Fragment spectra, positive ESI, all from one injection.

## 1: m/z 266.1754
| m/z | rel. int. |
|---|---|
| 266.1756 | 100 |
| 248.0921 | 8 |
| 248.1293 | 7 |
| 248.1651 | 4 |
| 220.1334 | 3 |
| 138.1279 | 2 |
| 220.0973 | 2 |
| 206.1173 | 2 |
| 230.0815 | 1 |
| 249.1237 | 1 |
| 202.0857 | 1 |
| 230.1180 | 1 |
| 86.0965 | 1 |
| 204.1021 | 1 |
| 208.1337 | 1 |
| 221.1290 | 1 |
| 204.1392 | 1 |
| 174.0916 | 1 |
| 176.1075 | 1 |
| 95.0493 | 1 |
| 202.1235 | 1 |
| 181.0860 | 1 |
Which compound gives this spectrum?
Best ion formula, uncertain: C15H24NO3+. Elutes at 119 s.

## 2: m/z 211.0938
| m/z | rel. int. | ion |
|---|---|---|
| 211.0929 | 100 | C9H16NaO4+ precursor |
| 99.0442 | 24 | C5H7O2+ |
| 109.0649 | 14 | C7H9O+ |
| 175.1116 | 14 |  |
| 179.0819 | 12 |  |
| 152.0707 | 11 |  |
| 95.0492 | 10 | C6H7O+ |
| 193.0966 | 10 |  |
| 135.0805 | 10 |  |
| 151.1118 | 10 |  |
| 133.1012 | 9 |  |
| 193.1211 | 9 |  |
| 123.0805 | 8 |  |
| 193.0839 | 8 | C9H14NaO3+ (loss of H2O) |
| 151.0759 | 8 | C9H11O2+ (loss of H5NaO2) |
| 95.0855 | 7 | C7H11+ |
| 147.0805 | 7 |  |
| 137.0602 | 7 | C8H9O2+ (loss of CH7NaO2) |
| 93.0701 | 7 | C7H9+ |
| 149.0599 | 7 |  |
| 105.0700 | 7 | C8H9+ |
| 165.0901 | 6 |  |
Identity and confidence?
Best ion formula, uncertain: C9H16NaO4+. This scan alone may not settle the call. Confidence 0.79. Elutes at 114 s.

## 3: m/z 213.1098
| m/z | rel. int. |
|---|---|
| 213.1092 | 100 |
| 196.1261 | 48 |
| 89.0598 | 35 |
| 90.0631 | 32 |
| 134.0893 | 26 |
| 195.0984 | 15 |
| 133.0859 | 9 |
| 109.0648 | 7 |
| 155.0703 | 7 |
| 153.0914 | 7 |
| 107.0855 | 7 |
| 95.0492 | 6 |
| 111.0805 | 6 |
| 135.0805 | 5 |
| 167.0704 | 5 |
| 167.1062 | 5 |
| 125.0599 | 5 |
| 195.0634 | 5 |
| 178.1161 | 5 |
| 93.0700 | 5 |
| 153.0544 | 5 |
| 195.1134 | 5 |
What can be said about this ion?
Best ion formula, uncertain: C7H13N6O2+. This spectrum alone may not be enough to confirm it. Elutes at 108 s.

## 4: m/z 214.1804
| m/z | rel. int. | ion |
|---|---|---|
| 86.0966 | 100 | C5H12N+ |
| 214.1800 | 26 | C12H24NO2+ precursor |
| 196.0963 | 5 |  |
| 196.0602 | 3 |  |
| 196.1323 | 3 |  |
Identity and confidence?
C12H24NO2+; most likely C12H23NO2 as [M+H]+. No structure assigned. Confidence 0.87. Elutes at 125 s.

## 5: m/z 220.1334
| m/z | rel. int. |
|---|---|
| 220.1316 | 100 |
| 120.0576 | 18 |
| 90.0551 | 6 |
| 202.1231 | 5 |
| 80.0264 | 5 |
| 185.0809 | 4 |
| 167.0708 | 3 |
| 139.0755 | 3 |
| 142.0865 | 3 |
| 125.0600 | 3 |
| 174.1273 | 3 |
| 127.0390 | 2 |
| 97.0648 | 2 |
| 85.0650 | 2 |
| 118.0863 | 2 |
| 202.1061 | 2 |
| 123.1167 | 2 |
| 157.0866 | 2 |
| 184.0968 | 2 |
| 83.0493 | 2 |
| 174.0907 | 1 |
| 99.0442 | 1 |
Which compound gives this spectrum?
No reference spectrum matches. No formula scored well. Losses from the precursor: H2O to 202.1231, CH2O2 to 174.1273, C6H6 to 142.0865. Low-mass fragments fit 174.1273 C12H16N+, 142.0865 C7H12NO2+, 139.0755 C8H11O2+, 125.0600 C7H9O2+, 123.1167 C9H15+, 99.0442 C5H7O2+, 97.0648 C6H9O+, 90.0551 C3H8NO2+, 85.0650 C5H9O+, 83.0493 C5H7O+. Elutes at 111 s.

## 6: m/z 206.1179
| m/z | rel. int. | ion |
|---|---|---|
| 206.1177 | 100 | C12H16NO2+ precursor |
| 171.0653 | 22 |  |
| 76.0760 | 14 | C3H10NO+ |
| 125.0598 | 10 | C7H9O2+ (loss of C5H7N) |
| 153.0911 | 6 | C9H13O2+ (loss of C3H3N) |
| 188.1070 | 6 | C12H14NO+ (loss of H2O) |
| 188.1281 | 5 |  |
| 160.1122 | 5 | C11H14N+ (loss of CH2O2) |
| 153.0548 | 4 |  |
| 111.0441 | 4 | C6H7O2+ (loss of C6H9N) |
| 171.1016 | 4 |  |
| 189.0759 | 3 |  |
| 102.0551 | 3 | C4H8NO2+ |
| 81.0702 | 3 | C6H9+ |
| 170.1178 | 3 |  |
| 143.0707 | 3 |  |
| 129.0548 | 2 |  |
| 95.0493 | 2 | C6H7O+ |
| 111.0805 | 2 | C7H11O+ (loss of C5H5NO) |
| 188.0704 | 2 |  |
| 101.0597 | 1 | C5H9O2+ |
| 135.0442 | 1 | C8H7O2+ (loss of C4H9N) |
Best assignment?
Best ion formula, uncertain: C12H16NO2+. Confidence 0.79. Elutes at 117 s.

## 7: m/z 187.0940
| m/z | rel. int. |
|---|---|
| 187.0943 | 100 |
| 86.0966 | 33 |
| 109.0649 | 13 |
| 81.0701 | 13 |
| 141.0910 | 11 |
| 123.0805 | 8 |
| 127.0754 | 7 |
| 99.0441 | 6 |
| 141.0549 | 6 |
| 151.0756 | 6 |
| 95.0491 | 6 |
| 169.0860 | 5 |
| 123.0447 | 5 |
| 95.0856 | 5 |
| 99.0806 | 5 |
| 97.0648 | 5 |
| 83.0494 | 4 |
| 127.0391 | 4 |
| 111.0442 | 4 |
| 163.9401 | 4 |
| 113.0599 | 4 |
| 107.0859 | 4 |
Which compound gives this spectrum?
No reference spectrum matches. No formula scored well. Low-mass fragments fit 141.0549 C7H9O3+, 127.0391 C6H7O3+, 113.0599 C6H9O2+, 111.0442 C6H7O2+. Elutes at 110 s.

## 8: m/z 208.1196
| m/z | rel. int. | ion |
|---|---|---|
| 208.1193 | 100 | C9H14N5O+ precursor |
| 193.0959 | 19 | C8H11N5O+• |
| 190.0857 | 9 | C9H10N4O+• |
| 190.1225 | 7 |  |
| 162.0914 | 5 |  |
| 138.0662 | 4 | C6H8N3O+ (loss of C3H6N2) |
| 148.1121 | 3 |  |
| 165.0774 | 3 | C7H9N4O+ (loss of C2H5N) |
| 84.9599 | 2 |  |
| 99.0442 | 2 |  |
| 150.0914 | 2 |  |
| 180.1017 | 1 |  |
| 149.0602 | 1 |  |
| 195.0883 | 1 |  |
| 148.0756 | 1 |  |
| 156.0771 | 1 |  |
| 192.0880 | 1 |  |
| 111.0441 | 1 |  |
| 147.0681 | 1 |  |
| 143.9967 | 1 |  |
| 164.0699 | 1 |  |
| 173.0812 | 1 |  |
What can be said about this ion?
Best ion formula, uncertain: C9H14N5O+. Confidence 0.88. Elutes at 113 s.
Chance of each structure for C9H13N5O [M+H]+: 2-(dimethylamino)-3,7-dimethylpurin-6-one, CN(C)c1nc(=O)c2c(ncn2C)n1C 0.09; 2-(dimethylamino)-1,9-dimethylpurin-6-one, CN(C)c1nc2c(ncn2C)c(=O)n1C 0.06; not listed 0.85

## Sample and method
Source given for the study: environmental samples
Acquired on: Q Exactive
Preparation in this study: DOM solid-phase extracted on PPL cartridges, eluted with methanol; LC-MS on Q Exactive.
Sample: extract: PPL solid-phase extraction, methanol; setting: water depth 2 m; material: seawater dissolved organic matter (PPL extract)
Project: DOM - Patagonia Fjord
Accession: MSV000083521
